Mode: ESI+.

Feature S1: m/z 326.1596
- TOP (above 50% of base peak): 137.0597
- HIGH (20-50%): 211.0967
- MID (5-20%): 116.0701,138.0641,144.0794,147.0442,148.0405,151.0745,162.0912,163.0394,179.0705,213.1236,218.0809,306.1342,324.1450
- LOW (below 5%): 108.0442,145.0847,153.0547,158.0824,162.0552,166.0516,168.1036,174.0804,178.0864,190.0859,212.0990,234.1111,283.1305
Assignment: Best ion formula, uncertain: C16H24NO6+. (p = 0.53). RT 1.1 min.
Annotated peaks: 108.0442: C6H6NO+; 116.0701: C5H10NO2+; 137.0597: C8H9O2+; 147.0442: C9H7O2+; 151.0745: C9H11O2+; 162.0912: C10H12NO+; 163.0394: C9H7O3+; 178.0864: C10H12NO2+; 179.0705: C10H11O3+; 211.0967: C11H15O4+

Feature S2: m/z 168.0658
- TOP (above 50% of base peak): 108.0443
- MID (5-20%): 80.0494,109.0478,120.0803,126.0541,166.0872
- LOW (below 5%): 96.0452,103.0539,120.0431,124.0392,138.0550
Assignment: Ion C8H10NO3+, likely [M+H]+ of C8H9NO3; structure open. (p = 0.89). RT 0.7 min.
Candidates for C8H9NO3 [M+H]+, with the chance of each: 0.46 3-Hydroxyacetaminophen, CC(=O)Nc1ccc(O)c(O)c1; 0.03 N-(1-hydroxy-4-oxocyclohexa-2,5-dien-1-yl)acetamide, CC(=O)NC1(O)C=CC(=O)C=C1; 0.51 none of these
Annotated peaks: 80.0494: C5H6N+; 108.0443: C6H6NO+; 124.0392: C6H6NO2+; 126.0541: C6H8NO2+; 138.0550: C7H8NO2+

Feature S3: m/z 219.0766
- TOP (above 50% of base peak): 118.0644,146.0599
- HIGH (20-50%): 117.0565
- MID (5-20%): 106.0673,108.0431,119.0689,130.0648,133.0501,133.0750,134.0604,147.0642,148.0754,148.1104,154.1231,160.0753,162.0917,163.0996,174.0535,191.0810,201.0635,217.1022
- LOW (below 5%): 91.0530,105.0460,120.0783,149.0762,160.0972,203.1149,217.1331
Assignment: Precursor loses CO to 191.0810. Low-mass fragments fit 130.0648 C9H8N+. Formula: undetermined. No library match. RT 1.1 min.

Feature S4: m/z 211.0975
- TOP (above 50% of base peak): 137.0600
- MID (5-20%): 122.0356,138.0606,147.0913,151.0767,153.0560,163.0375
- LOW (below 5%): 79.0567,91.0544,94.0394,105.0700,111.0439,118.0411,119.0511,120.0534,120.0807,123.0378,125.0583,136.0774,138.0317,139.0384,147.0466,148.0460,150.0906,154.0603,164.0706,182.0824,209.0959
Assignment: Low-mass fragments fit 147.0913 C9H11N2+, 137.0600 C8H9O2+. Formula: undetermined. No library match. RT 1.3 min.

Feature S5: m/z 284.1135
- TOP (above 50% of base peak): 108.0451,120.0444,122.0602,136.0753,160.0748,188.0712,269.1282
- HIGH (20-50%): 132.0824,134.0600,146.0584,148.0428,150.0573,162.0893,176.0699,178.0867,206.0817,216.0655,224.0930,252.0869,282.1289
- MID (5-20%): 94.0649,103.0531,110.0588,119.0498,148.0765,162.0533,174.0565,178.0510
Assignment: Best ion formula, uncertain: C13H18NO6+. (p = 0.66). RT 1.4 min.
Candidates for C13H17NO6 [M+H]+, with the chance of each: 0.10 COc1ncc(C)cc1CCC(O)(CC(=O)O)C(=O)O; 0.06 COC(=O)c1ccccc1NC1OC(CO)C(O)C1O; 0.04 OCC1OC(O)C(N=Cc2ccccc2O)C(O)C1O; 0.80 none of these
Annotated peaks: 94.0649: C6H8N+; 108.0451: C6H6NO+; 119.0498: C8H7O+; 120.0444: C7H6NO+; 122.0602: C7H8NO+; 134.0600: C8H8NO+; 136.0753: C8H10NO+; 148.0765: C9H10NO+; 160.0748: C10H10NO+; 176.0699: C10H10NO2+; 178.0867: C10H12NO2+; 188.0712: C11H10NO2+; 206.0817: C11H12NO3+; 216.0655: C12H10NO3+; 252.0869: C12H14NO5+

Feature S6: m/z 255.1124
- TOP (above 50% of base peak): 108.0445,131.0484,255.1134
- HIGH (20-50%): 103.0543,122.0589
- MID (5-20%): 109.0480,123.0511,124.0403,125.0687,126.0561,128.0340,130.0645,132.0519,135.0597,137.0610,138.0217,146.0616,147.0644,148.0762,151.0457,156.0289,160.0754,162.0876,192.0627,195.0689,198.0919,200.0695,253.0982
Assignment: Low-mass fragments fit 108.0445 C6H6NO+, 103.0543 C8H7+. Formula: undetermined. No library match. RT 1.4 min.

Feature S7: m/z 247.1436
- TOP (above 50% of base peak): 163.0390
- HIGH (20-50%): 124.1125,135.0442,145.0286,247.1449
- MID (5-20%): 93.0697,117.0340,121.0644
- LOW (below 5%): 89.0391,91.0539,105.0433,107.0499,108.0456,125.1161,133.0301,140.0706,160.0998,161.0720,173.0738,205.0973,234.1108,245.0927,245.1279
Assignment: Low-mass fragments fit 124.1125 C8H14N+, 121.0644 C8H9O+, 93.0697 C7H9+. Formula: undetermined. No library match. RT 0.8 min.

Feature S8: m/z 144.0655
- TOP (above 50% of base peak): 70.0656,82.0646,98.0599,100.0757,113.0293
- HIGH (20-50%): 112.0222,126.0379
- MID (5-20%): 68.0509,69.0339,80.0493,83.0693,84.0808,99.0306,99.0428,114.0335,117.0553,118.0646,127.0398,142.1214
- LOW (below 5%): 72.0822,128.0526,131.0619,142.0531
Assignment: Ion C6H10NO3+, likely [M+H]+ of C6H9NO3; structure open. (p = 0.80). RT 0.5 min.
Annotated peaks: 69.0339: C4H5O+; 70.0656: C4H8N+; 80.0493: C5H6N+; 82.0646: C5H8N+; 98.0599: C5H8NO+; 100.0757: C5H10NO+; 117.0553: C5H9O3+

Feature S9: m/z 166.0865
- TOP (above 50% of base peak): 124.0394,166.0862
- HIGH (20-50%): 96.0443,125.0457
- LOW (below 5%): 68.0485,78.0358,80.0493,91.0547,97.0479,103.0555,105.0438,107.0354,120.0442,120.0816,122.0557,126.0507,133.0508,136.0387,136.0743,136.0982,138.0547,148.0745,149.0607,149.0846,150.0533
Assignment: Likely Phenylalanine, NC(Cc1ccccc1)C(=O)O (C9H11NO2, [M+H]+). Likely class: Carboxylic acids and derivatives. This scan alone may not settle the call. (p = 0.88). RT 1.3 min.
Candidates for C9H11NO2 [M+H]+, with the chance of each: 0.88 Phenylalanine, NC(Cc1ccccc1)C(=O)O; 0.12 none of these
Annotated peaks: 96.0443: C5H6NO+; 124.0394: C6H6NO2+; 136.0387: C7H6NO2+; 138.0547: C7H8NO2+; 166.0862: precursor

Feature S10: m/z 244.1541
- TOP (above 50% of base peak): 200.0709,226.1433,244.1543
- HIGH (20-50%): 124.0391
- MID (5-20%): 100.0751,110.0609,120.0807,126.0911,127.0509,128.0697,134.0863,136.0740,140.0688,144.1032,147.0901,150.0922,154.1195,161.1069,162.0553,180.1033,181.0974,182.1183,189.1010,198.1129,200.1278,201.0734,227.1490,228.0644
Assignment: Best ion formula, uncertain: C12H22NO4+. (p = 0.68). RT 0.6 min.
Annotated peaks: 100.0751: C5H10NO+; 110.0609: C6H8NO+; 120.0807: C8H10N+; 124.0391: C6H6NO2+; 126.0911: C7H12NO+; 128.0697: C6H10NO2+; 150.0922: C9H12NO+; 182.1183: C10H16NO2+; 198.1129: C10H16NO3+; 200.1278: C10H18NO3+; 226.1433: C12H20NO3+; 244.1543: precursor

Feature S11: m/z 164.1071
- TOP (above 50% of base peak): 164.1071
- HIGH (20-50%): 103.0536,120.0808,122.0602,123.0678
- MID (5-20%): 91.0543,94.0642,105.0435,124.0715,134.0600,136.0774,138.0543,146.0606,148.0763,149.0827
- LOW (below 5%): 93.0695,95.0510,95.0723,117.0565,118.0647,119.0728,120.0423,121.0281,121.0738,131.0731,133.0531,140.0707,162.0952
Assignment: Ion C10H14NO+, likely [M+H]+ of C10H13NO; structure open. (p = 0.86). RT 0.6 min.
Annotated peaks: 91.0543: C7H7+; 93.0695: C7H9+; 94.0642: C6H8N+; 103.0536: C8H7+; 118.0647: C8H8N+; 120.0808: C8H10N+; 122.0602: C7H8NO+; 123.0678: C7H9NO+•; 131.0731: C9H9N+•; 134.0600: C8H8NO+; 148.0763: C9H10NO+; 149.0827: C9H11NO+•; 164.1071: precursor

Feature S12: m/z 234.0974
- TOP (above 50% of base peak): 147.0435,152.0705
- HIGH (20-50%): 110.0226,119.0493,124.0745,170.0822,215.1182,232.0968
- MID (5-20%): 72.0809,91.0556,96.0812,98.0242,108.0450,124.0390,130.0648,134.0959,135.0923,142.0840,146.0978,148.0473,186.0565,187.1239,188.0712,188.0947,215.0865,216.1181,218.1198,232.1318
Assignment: Ion formula C9H16NO6+; adduct and structure open. RT 1.2 min.

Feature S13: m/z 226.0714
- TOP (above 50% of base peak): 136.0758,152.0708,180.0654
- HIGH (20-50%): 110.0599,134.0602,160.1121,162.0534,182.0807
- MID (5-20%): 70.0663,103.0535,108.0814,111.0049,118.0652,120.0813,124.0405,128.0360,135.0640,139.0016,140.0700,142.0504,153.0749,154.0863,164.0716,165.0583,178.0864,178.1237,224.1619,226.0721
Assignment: Ion C10H12NO5+, likely [M+H]+ of C10H11NO5; structure open. (p = 0.85). RT 0.9 min.
Annotated peaks: 103.0535: C8H7+; 108.0814: C7H10N+; 110.0599: C6H8NO+; 118.0652: C8H8N+; 120.0813: C8H10N+; 134.0602: C8H8NO+; 136.0758: C8H10NO+; 140.0700: C7H10NO2+; 142.0504: C6H8NO3+; 152.0708: C8H10NO2+; 154.0863: C8H12NO2+; 164.0716: C9H10NO2+; 180.0654: C9H10NO3+; 182.0807: C9H12NO3+; 226.0721: precursor

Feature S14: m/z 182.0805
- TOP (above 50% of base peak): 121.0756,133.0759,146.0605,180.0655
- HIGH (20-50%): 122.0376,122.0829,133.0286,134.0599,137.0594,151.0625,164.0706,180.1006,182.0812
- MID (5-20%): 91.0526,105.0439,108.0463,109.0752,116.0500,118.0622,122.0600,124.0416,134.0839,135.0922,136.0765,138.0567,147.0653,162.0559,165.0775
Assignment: Ion C9H12NO3+, likely [M+H]+ of C9H11NO3; structure open. RT 1.1 min.

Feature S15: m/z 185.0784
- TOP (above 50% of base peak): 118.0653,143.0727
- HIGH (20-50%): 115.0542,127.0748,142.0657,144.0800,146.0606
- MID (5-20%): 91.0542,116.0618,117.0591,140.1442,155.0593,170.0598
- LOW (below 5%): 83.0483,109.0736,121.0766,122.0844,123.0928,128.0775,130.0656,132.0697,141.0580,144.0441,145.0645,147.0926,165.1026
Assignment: Low-mass fragments fit 118.0653 C8H8N+. Formula: undetermined. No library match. RT 0.9 min.

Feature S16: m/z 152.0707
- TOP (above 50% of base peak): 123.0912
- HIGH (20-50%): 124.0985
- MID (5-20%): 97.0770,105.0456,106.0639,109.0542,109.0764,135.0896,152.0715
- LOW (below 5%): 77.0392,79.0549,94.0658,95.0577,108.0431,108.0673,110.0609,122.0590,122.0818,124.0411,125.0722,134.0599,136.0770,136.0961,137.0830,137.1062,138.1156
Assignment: Ion formula C8H10NO2+; adduct and structure open. Some main peaks are unassigned, so the spectrum may be mixed. RT 1.4 min.

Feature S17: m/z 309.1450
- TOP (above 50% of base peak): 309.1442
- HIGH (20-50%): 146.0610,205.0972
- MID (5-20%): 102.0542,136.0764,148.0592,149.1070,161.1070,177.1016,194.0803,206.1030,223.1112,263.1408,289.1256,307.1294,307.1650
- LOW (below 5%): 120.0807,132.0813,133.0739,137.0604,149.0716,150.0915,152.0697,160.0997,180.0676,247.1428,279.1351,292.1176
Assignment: Ion C15H21N2O5+, likely [M+H]+ of C15H20N2O5; structure open. (p = 0.79). RT 0.8 min.
Annotated peaks: 102.0542: C4H8NO2+; 120.0807: C8H10N+; 132.0813: C9H10N+; 136.0764: C8H10NO+; 137.0604: C8H9O2+; 146.0610: C9H8NO+; 149.0716: C8H9N2O+; 149.1070: C9H13N2+; 150.0915: C9H12NO+; 152.0697: C8H10NO2+; 160.0997: C10H12N2+•; 161.1070: C10H13N2+; 177.1016: C10H13N2O+; 180.0676: C12H8N2+•; 194.0803: C10H12NO3+; 205.0972: C11H13N2O2+; 292.1176: C15H18NO5+; 309.1442: precursor

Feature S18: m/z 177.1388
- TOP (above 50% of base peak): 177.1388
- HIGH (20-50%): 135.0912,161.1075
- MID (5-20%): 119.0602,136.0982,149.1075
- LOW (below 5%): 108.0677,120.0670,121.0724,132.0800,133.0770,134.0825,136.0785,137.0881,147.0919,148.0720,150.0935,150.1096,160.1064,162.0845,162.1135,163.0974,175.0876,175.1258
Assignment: Ion C11H17N2+, likely [M+H]+ of C11H16N2; structure open. (p = 0.76). RT 1.2 min.
Annotated peaks: 119.0602: C7H7N2+; 132.0800: C9H10N+; 135.0912: C8H11N2+; 149.1075: C9H13N2+; 161.1075: C10H13N2+; 177.1388: precursor

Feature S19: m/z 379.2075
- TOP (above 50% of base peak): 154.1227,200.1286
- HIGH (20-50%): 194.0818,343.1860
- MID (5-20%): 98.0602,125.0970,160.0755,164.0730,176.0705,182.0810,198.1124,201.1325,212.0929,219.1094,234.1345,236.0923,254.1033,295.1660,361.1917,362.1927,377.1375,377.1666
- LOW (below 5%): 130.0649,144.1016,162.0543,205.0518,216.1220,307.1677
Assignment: Precursor loses 2 H2O to 343.1860. Low-mass fragments fit 154.1227 C9H16NO+, 98.0602 C5H8NO+. Candidate ion formulas, none certain: C16H31N2O8+ 0.25. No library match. RT 1.1 min.

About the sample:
Source given for the study: food metagenome
Instrument: maXis
Setting: solid material, frozen
Method: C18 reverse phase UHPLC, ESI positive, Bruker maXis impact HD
Food category: food_source_plant
Extract: ethanol-water (19:1)
Material: paprika_ground
Study: GFOP - Food - Beverage - Data set 1
Repository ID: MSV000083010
